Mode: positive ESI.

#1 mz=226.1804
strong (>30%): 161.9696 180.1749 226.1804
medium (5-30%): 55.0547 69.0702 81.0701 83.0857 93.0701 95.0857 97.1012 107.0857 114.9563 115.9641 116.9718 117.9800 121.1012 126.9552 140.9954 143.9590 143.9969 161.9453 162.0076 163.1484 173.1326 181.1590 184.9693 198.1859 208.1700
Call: Best ion formula, uncertain: C13H24NO2+. Estimated probability 0.81. Elutes at 355 s.
Chance of each structure for C13H25NO3 [M+H-H2O]+: 13-amino-13-oxotridecanoic acid, NC(=O)CCCCCCCCCCCC(=O)O (in silico): 0.11 | none of these: 0.89
Fragment ions: 55.0547 C4H7+ | 69.0702 C5H9+ | 81.0701 C6H9+ | 83.0857 C6H11+ | 93.0701 C7H9+ | 95.0857 C7H11+ | 97.1012 C7H13+ | 107.0857 C8H11+ | 121.1012 C9H13+ | 163.1484 C12H19+ (loss of CH5NO2) | 173.1326 C13H17+ (loss of 2 H2O + NH3) | 180.1749 C12H22N+ (loss of CH2O2) | 181.1590 C12H21O+ (loss of CH3NO) | 198.1859 C12H24NO+ (loss of CO) | 208.1700 C13H22NO+ (loss of H2O) | 226.1804 precursor

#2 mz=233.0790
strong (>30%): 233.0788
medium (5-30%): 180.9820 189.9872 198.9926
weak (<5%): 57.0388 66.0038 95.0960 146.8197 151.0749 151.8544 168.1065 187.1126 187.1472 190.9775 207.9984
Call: Best ion formula, uncertain: C11H14NaO4+. A better scan would help confirm this. Elutes at 264 s.

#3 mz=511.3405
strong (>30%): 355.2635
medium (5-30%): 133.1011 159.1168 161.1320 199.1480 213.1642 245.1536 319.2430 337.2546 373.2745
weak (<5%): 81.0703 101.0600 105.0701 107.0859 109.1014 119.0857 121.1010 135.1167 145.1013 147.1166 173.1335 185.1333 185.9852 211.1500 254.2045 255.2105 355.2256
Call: Unknown. Elutes at 427 s.

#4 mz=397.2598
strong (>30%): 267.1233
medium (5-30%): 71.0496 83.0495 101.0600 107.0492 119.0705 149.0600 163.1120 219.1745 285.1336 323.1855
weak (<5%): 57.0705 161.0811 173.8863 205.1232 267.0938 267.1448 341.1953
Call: [M+H]+ of C22H36O6, probably CC(C)(C)c1cc(CCC(=O)OCC(CO)(CO)CO)cc(C(C)(C)C)c1O. Class: Fatty Acyls. Estimated probability 0.71. Elutes at 443 s.
Chance of each structure for C22H36O6 [M+H]+: CC(C)(C)c1cc(CCC(=O)OCC(CO)(CO)CO)cc(C(C)(C)C)c1O: 0.71 | CC(C)(C)c1cc(CCC(=O)C(O)C(CO)(CO)CO)cc(C(C)(C)C)c1O: 0.03 | none of these: 0.26
Fragment ions: 71.0496 C4H7O+ | 83.0495 C5H7O+ | 101.0600 C5H9O2+ | 107.0492 C7H7O+ hydroxybenzyl | 119.0705 C5H11O3+ | 149.0600 C9H9O2+ | 163.1120 C11H15O+ | 219.1745 C15H23O+ | 267.1233 C14H19O5+ | 285.1336 C14H21O6+ | 323.1855 C18H27O5+ (loss of C4H10O)

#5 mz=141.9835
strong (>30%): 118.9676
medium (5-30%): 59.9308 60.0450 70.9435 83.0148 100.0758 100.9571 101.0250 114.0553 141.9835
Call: No annotation. Elutes at 419 s.

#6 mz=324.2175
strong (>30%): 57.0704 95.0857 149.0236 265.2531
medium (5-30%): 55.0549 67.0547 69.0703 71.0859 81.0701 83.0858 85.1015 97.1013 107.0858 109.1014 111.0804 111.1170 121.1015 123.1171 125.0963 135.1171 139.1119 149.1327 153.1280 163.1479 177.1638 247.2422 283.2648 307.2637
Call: Tentatively 2-O-(3-methylbutyl) 1-O-pentyl benzene-1,2-dicarboxylate, CCCCCOC(=O)c1ccccc1C(=O)OCCC(C)C or a related isomer (C18H26O4, [M+NH4]+). Class: Benzene and substituted derivatives. Estimated probability 0.51. Elutes at 566 s.
Fragment ions: 55.0549 C4H7+ | 57.0704 C4H9+ | 67.0547 C5H7+ | 69.0703 C5H9+ | 71.0859 C5H11+ | 81.0701 C6H9+ | 83.0858 C6H11+ | 85.1015 C6H13+ | 95.0857 C7H11+ | 97.1013 C7H13+ | 107.0858 C8H11+ | 109.1014 C8H13+ | 111.0804 C7H11O+ | 111.1170 C8H15+ | 121.1015 C9H13+ | 123.1171 C9H15+ | 125.0963 C8H13O+ | 135.1171 C10H15+ | 139.1119 C9H15O+ | 149.0236 C8H5O3+ | 149.1327 C11H17+ | 153.1280 C10H17O+ | 163.1479 C12H19+ | 177.1638 C13H21+

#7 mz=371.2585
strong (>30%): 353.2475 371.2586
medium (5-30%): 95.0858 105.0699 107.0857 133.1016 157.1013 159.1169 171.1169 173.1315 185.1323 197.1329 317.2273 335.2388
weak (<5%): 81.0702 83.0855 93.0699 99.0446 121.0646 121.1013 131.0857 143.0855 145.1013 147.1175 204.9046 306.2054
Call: C24H35O3+; most likely C24H38O5 as [M+H-2H2O]+. No structure assigned. Class: Steroids and steroid derivatives. Estimated probability 0.75. Elutes at 416 s.
Chance of each structure for C24H38O5 [M+H-2H2O]+: CC(CCC(=O)O)C1CCC2C3C(=CC(O)C12C)C1(C)CCC(O)CC1CC3O: 0.12 | CC(CCC(=O)O)C1CCC2C3C(=O)C(O)C4CC(O)CCC4(C)C3CCC12C: 0.10 | CC(CCC(=O)O)C1CCC2C3C(O)C=C4CC(O)CCC4(C)C3C(O)CC12C: 0.03 | none of these: 0.75
Fragment ions: 81.0702 C6H9+ | 83.0855 C6H11+ | 93.0699 C7H9+ | 95.0858 C7H11+ | 99.0446 C5H7O2+ | 105.0699 C8H9+ | 107.0857 C8H11+ | 121.0646 C8H9O+ | 121.1013 C9H13+ | 131.0857 C10H11+ | 133.1016 C10H13+ | 143.0855 C11H11+ | 145.1013 C11H13+ | 147.1175 C11H15+ | 157.1013 C12H13+ | 159.1169 C12H15+ | 171.1169 C13H15+ | 185.1323 C14H17+ | 197.1329 C15H17+ | 317.2273 C24H29+ (loss of 3 H2O) | 353.2475 C24H33O2+ (loss of H2O) | 371.2586 precursor

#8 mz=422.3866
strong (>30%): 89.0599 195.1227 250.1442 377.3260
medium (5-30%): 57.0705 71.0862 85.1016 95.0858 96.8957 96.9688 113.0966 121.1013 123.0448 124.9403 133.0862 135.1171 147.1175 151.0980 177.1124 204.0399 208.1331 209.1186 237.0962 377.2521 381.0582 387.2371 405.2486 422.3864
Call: Best ion formula, uncertain: C23H52NO5+. Estimated probability 0.54. Elutes at 586 s.
Chance of each structure for C23H48O5 [M+NH4]+: 2-[2-[2-(2-pentadecoxyethoxy)ethoxy]ethoxy]ethanol, CCCCCCCCCCCCCCCOCCOCCOCCOCCO: 0.38 | none of these: 0.62
Fragment ions: 57.0705 C4H9+ | 71.0862 C5H11+ | 85.1016 C6H13+ | 95.0858 C7H11+ | 113.0966 C7H13O+ | 121.1013 C9H13+ | 135.1171 C10H15+ | 147.1175 C11H15+ | 195.1227 C8H19O5+ | 377.3260 C21H45O5+ (loss of C2H7N) | 422.3864 precursor

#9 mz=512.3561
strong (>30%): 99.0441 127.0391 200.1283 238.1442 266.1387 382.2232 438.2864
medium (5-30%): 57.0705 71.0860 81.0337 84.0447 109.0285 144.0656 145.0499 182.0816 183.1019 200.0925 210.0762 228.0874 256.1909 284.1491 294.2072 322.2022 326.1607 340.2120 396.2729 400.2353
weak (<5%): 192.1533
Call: Best ion formula, uncertain: C28H50NO7+. Estimated probability 0.64. Elutes at 605 s.
Fragment ions: 57.0705 C4H9+ | 71.0860 C5H11+ | 81.0337 C5H5O+ | 84.0447 C4H6NO+ | 99.0441 C5H7O2+ | 109.0285 C6H5O2+ | 127.0391 C6H7O3+ | 144.0656 C6H10NO3+ | 145.0499 C6H9O4+ | 182.0816 C9H12NO3+ | 183.1019 C10H15O3+ | 200.0925 C9H14NO4+ | 200.1283 C10H18NO3+ | 210.0762 C10H12NO4+ | 228.0874 C10H14NO5+ | 238.1442 C13H20NO3+ | 256.1909 C14H26NO3+ | 266.1387 C14H20NO4+ | 284.1491 C14H22NO5+ | 294.2072 C17H28NO3+ | 322.2022 C18H28NO4+ | 326.1607 C16H24NO6+ | 340.2120 C18H30NO5+ | 382.2232 C20H32NO6+ | 438.2864 C24H40NO6+ (loss of C4H10O)

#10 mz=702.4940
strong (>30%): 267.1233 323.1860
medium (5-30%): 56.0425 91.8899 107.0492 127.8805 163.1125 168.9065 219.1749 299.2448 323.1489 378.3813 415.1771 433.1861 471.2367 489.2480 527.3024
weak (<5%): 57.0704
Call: Tentatively COCC(COC)(COC(=O)CCc1cc(C(C)(C)C)c(O)c(C(C)(C)C)c1)COC(=O)CCc1cc(C(C)(C)C)c(O)c(C(C)(C)C)c1 or a related isomer (C41H64O8, [M+NH4]+). Estimated probability 0.51. Elutes at 606 s.
Fragment ions: 57.0704 C4H9+ | 107.0492 C7H7O+ | 163.1125 C11H15O+ | 219.1749 C15H23O+ | 267.1233 C14H19O5+ | 323.1489 C17H23O6+ | 323.1860 C18H27O5+ | 433.1861 C23H29O8+ | 489.2480 C27H37O8+

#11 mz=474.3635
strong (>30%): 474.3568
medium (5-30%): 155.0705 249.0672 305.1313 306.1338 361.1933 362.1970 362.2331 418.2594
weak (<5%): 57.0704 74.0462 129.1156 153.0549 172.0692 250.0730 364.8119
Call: Unknown. Elutes at 643 s.

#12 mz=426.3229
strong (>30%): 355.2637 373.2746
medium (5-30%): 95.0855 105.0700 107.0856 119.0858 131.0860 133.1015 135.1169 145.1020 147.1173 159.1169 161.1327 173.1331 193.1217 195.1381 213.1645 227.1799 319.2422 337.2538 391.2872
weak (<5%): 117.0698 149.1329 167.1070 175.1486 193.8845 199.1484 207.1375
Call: [M+NH4]+ of C24H40O5; best candidate, uncertain: Muricholic acid, CC(CCC(=O)O)C1CCC2C3C(O)C(O)C4CC(O)CCC4(C)C3CCC12C. Class: Steroids and steroid derivatives. Estimated probability 0.61. Elutes at 399 s.
Chance of each structure for C24H40O5 [M+NH4]+: Muricholic acid, CC(CCC(=O)O)C1CCC2C3C(O)C(O)C4CC(O)CCC4(C)C3CCC12C: 0.61 | CC(CCC(=O)O)C1CCC2C3C(O)CC4CC(O)CCC4(C)C3C(O)CC12C: 0.05 | none of these: 0.34
Fragment ions: 95.0855 C7H11+ | 105.0700 C8H9+ | 107.0856 C8H11+ | 117.0698 C9H9+ | 119.0858 C9H11+ | 131.0860 C10H11+ | 133.1015 C10H13+ | 135.1169 C10H15+ | 145.1020 C11H13+ | 147.1173 C11H15+ | 159.1169 C12H15+ | 161.1327 C12H17+ | 173.1331 C13H17+ | 175.1486 C13H19+ | 193.1217 C12H17O2+ | 195.1381 C12H19O2+ | 199.1484 C15H19+ | 207.1375 C13H19O2+ | 213.1645 C16H21+ | 227.1799 C17H23+ | 337.2538 C24H33O+ (loss of H11NO4) | 355.2637 C24H35O2+ (loss of H9NO3) | 373.2746 C24H37O3+ (loss of 2 H2O + NH3)

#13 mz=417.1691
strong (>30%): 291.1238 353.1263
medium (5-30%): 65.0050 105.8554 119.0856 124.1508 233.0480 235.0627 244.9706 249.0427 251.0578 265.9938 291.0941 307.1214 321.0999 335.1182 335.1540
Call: Formula candidates: C20H26N4O4P+ (score 0.15, explains 78%). Elutes at 511 s.

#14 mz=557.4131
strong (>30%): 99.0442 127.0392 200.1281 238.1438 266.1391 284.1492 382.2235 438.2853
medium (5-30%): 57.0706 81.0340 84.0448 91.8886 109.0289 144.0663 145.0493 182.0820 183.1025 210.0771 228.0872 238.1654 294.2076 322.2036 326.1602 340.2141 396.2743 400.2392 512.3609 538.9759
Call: Not annotated. Elutes at 606 s.

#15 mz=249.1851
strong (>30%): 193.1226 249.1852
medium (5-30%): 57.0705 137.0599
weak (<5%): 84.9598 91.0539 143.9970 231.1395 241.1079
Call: [M+H]+ of C16H24O2, probably 3',5'-Bis(tert-butyl)-4'-hydroxyacetophenone, CC(=O)c1cc(C(C)(C)C)c(O)c(C(C)(C)C)c1. Estimated probability 0.75. Elutes at 539 s.
Chance of each structure for C16H24O2 [M+H]+: 3',5'-Bis(tert-butyl)-4'-hydroxyacetophenone, CC(=O)c1cc(C(C)(C)C)c(O)c(C(C)(C)C)c1: 0.75 | 1-(3,5-ditert-butyl-2-hydroxyphenyl)ethanone, CC(=O)c1cc(C(C)(C)C)cc(C(C)(C)C)c1O: 0.03 | 7-tert-butyl-2,2,8-trimethyl-3,4-dihydrochromen-6-ol, Cc1c2c(cc(O)c1C(C)(C)C)CCC(C)(C)O2: 0.03 | none of these: 0.19
Fragment ions: 57.0705 C4H9+ | 137.0599 C8H9O2+ | 193.1226 C12H17O2+ (loss of C4H8) | 249.1852 precursor

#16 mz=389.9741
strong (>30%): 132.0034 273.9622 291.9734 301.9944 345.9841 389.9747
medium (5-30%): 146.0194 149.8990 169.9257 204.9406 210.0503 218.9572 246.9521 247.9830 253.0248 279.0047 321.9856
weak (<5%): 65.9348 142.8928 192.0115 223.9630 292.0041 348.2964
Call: Neutral losses: CO2 to 345.9841. Formula candidates: C10H9NNaO12S+ (score 0.08, explains 78%). Elutes at 40 s.

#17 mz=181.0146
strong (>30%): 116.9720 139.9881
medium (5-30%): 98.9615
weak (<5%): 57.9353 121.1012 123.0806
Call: Reads as inorganic or metal-containing ion. Estimated probability 0.80. Elutes at 597 s.

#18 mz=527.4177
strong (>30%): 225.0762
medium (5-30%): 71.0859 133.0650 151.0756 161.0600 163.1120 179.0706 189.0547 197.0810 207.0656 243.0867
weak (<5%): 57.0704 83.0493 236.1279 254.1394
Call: No annotation. Elutes at 615 s.

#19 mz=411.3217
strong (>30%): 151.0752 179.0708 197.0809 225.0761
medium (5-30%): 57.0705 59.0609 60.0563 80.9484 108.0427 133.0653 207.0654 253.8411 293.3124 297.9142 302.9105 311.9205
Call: No confident match or formula. Elutes at 597 s.

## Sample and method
Organism or sample type: Mus musculus
MS platform: Q Exactive
Preparation in this study: Microflow LC on a Q Exactive.
Study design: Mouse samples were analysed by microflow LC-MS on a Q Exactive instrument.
Method: microflow LC, Q Exactive
Project: 07192021 samples QE data
